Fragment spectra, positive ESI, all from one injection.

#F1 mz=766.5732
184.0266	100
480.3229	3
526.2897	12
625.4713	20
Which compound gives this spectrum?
Tentative composition C44H81NO7P+. It comes off at 1174 s.

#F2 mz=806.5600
146.9818	45	C2H5NaO4P+
184.0731	4
491.2532	2
601.5193	26	C39H69O4+
623.5010	100
747.4933	62	C41H73NaO8P+ (loss of C3H9N)
806.5667	38	C44H82NNaO8P+ (precursor)
Best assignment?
Likely the lipid PC 36:3 (C44H82NO8P, [M+Na]+). It comes off at 1176 s.

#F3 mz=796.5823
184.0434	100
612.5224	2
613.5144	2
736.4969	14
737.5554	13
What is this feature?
Tentative composition C45H83NO8P+. Class: Glycerophospholipids. It comes off at 1179 s.

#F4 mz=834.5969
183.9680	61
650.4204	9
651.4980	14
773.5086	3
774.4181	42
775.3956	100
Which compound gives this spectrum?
Tentative composition C48H85NO8P+. Much of the strong signal is not assigned to this ion. It comes off at 1185 s.

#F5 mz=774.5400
183.9957	19
184.9726	4
385.1993	32
390.2054	100	C25H28NO3+
633.3269	3
649.4360	3
650.4517	5	C37H65NO6P+
756.4348	13
What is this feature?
The ion is C45H77NO7P+. Class: Glycerophospholipids. A better scan would help confirm this. It comes off at 1190 s.

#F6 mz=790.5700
146.9818	16	C2H5NaO4P+
585.5243	16	C39H69O3+
607.5058	39
731.4990	100	C41H73NaO7P+ (loss of C3H9N)
790.5717	16	C44H82NNaO7P+ (precursor)
Annotation?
Likely formula C44H82NO7P ([M+Na]+, ion C44H82NNaO7P+). Class: Glycerophospholipids. It comes off at 1194 s.

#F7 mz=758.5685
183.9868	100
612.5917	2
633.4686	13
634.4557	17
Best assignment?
Tentative composition C42H81NO8P+. It comes off at 1199 s.

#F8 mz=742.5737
184.0147	100	C7H7NO3P+
480.3752	2
502.2821	10
601.4588	22	C34H66O6P+
What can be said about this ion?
Tentatively the lipid PC O-34:3 (C42H80NO7P, [M+H]+). A better scan would help confirm this. It comes off at 1201 s.

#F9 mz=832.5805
146.9817	69	C2H5NaO4P+
517.2690	4	C27H43NaO6P+
627.5341	34
649.5165	100
773.5087	18	C43H75NaO8P+ (loss of C3H9N)
832.5822	4	C46H84NNaO8P+ (precursor)
Which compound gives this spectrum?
Tentatively the lipid PC 38:4 (C46H84NO8P, [M+Na]+). It comes off at 1204 s.

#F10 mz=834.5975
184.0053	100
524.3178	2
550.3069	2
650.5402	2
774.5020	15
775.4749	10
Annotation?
Tentative composition C48H85NO8P+. A better scan would help confirm this. Much of the strong signal is not assigned to this ion. It comes off at 1206 s.

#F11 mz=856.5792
146.9817	32	C2H5NaO4P+
513.2378	4
651.5342	19
673.5157	100
797.5087	18	C45H75NaO8P+ (loss of C3H9N)
856.5825	3	C48H84NNaO8P+ (precursor)
What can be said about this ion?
Tentatively the lipid PC 40:6 (C48H84NO8P, [M+Na]+). It comes off at 1210 s.

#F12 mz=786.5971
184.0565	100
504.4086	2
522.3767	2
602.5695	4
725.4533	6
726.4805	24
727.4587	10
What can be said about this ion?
Tentative composition C44H85NO8P+. It comes off at 1224 s.

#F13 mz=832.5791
146.9817	41	C2H5NaO4P+
341.3047	7	C21H41O3+
489.2376	5	C25H39NaO6P+
627.5343	16
649.5167	100
650.5226	6
773.5088	19	C43H75NaO8P+ (loss of C3H9N)
832.5822	5	C46H84NNaO8P+ (precursor)
Annotation?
Tentatively the lipid PC 38:4 (C46H84NO8P, [M+Na]+). It comes off at 1234 s.

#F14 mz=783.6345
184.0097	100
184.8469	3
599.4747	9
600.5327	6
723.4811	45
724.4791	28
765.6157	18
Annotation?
Tentative composition C45H88N2O6P+. A better scan would help confirm this. It comes off at 1240 s.

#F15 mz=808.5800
146.9817	55	C2H5NaO4P+
184.0731	3
465.2368	3
603.5343	32
625.5161	100
749.5081	71	C41H75NaO8P+ (loss of C3H9N)
808.5819	47	C44H84NNaO8P+ (precursor)
Identity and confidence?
Tentative composition C44H84NNaO8P+. Class: Glycerophospholipids. It comes off at 1247 s.

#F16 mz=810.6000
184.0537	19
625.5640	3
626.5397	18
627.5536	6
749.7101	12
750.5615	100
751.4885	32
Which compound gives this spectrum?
Tentative composition C46H85NO8P+. A better scan would help confirm this. It comes off at 1259 s.

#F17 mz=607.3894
383.1402	3
439.2028	29	C26H32O4P+
495.2653	100	C30H40O4P+
551.3279	22	C34H48O4P+ (loss of C4H8)
Best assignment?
Likely formula C38H55O4P ([M+H]+, ion C38H56O4P+). Class: Organic phosphoric acids and derivatives. It comes off at 1263 s.
Structure candidates for C38H55O4P [M+H]+, most likely first: 0.16 CC(C)(C)c1ccc(OP(=O)(Oc2ccc(C(C)(C)C)cc2C(C)(C)C)Oc2ccc(C(C)(C)C)cc2C(C)(C)C)cc1 (in silico); 0.04 (2-tert-butylphenyl) bis(2,4-ditert-butylphenyl) phosphate, CC(C)(C)c1ccc(OP(=O)(Oc2ccccc2C(C)(C)C)Oc2ccc(C(C)(C)C)cc2C(C)(C)C)c(C(C)(C)C)c1; 0.80 not listed

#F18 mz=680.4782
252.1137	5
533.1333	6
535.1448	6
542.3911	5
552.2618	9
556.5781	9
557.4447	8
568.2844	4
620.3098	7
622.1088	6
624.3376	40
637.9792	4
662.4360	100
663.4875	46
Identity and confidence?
Tentative composition C42H67NO4P+. Another ion of the same compound would help confirm this. Much of the strong signal is not assigned to this ion. It comes off at 1266 s.

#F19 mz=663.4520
551.4540	6
552.3355	17	C34H49O4P+•
607.6175	21
608.4161	100
Best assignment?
[M+H]+ of C42H63O4P, probably Tris(2,4-di-tert-butylphenyl)phosphate, CC(C)(C)c1ccc(OP(=O)(Oc2ccc(C(C)(C)C)cc2C(C)(C)C)Oc2ccc(C(C)(C)C)cc2C(C)(C)C)c(C(C)(C)C)c1. Class: Organic phosphoric acids and derivatives. A better scan would help confirm this. It comes off at 1270 s.
Structure candidates for C42H63O4P [M+H]+, most likely first: 0.78 Tris(2,4-di-tert-butylphenyl)phosphate, CC(C)(C)c1ccc(OP(=O)(Oc2ccc(C(C)(C)C)cc2C(C)(C)C)Oc2ccc(C(C)(C)C)cc2C(C)(C)C)c(C(C)(C)C)c1; 0.22 not listed

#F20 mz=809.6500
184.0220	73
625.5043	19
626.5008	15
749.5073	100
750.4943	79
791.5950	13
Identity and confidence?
Tentative composition C47H90N2O6P+. A better scan would help confirm this. Much of the strong signal is not assigned to this ion. It comes off at 1273 s.

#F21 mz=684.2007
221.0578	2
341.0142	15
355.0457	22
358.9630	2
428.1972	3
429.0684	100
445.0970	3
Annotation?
Reads as siloxane background ion. A better scan would help confirm this. It comes off at 1291 s.

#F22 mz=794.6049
184.0312	38
526.4106	5
611.5940	2
652.6725	2
653.5505	100	C43H73O4+
734.5403	30
735.5260	43
750.5574	3
Which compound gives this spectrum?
Likely formula C46H84NO7P ([M+H]+, ion C46H85NO7P+). Class: Glycerophospholipids. It comes off at 1295 s.

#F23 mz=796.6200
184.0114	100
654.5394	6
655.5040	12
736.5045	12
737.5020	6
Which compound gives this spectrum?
Tentative composition C46H87NO7P+. It comes off at 1297 s.

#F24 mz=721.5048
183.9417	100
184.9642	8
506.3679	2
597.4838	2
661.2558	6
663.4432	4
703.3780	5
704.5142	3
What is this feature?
Tentative composition C38H73O12+. A better scan would help confirm this. Much of the strong signal is not assigned to this ion. It comes off at 1298 s.

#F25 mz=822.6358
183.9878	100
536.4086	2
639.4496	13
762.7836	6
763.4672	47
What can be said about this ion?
Tentative composition C48H89NO7P+. A better scan would help confirm this. It comes off at 1299 s.

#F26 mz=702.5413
313.2689	4
339.3004	26
364.2627	100	C25H34NO+
390.2826	24
392.2908	12	C20H43NO4P+
684.5151	16
Identity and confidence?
The ion is C39H77NO7P+. A better scan would help confirm this. It comes off at 1305 s.

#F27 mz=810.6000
124.9998	2
146.9818	95	C2H5NaO4P+
184.0733	83
467.2538	4	C23H41NaO6P+
605.5510	44	C39H73O4+
606.5537	12
627.5320	100
628.5358	26
751.5242	74	C41H77NaO8P+ (loss of C3H9N)
752.5286	22
810.5978	48	C44H86NNaO8P+ (precursor)
Identity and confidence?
Tentative composition C44H86NNaO8P+. A better scan would help confirm this. It comes off at 1316 s.

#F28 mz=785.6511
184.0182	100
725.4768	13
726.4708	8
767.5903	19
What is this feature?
The ion is C45H90N2O6P+. A better scan would help confirm this. It comes off at 1317 s.

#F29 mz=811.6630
184.0175	100
184.9320	8
628.5349	6
629.5389	2
751.5808	4
752.5230	33
753.4795	9
793.6314	15	C47H88NO6P+•
794.6105	10
Annotation?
Likely the lipid SM 42:3;O2 (C47H91N2O6P, [M+H]+). A better scan would help confirm this. It comes off at 1326 s.

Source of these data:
MS platform: LTQ Velos ETD
Study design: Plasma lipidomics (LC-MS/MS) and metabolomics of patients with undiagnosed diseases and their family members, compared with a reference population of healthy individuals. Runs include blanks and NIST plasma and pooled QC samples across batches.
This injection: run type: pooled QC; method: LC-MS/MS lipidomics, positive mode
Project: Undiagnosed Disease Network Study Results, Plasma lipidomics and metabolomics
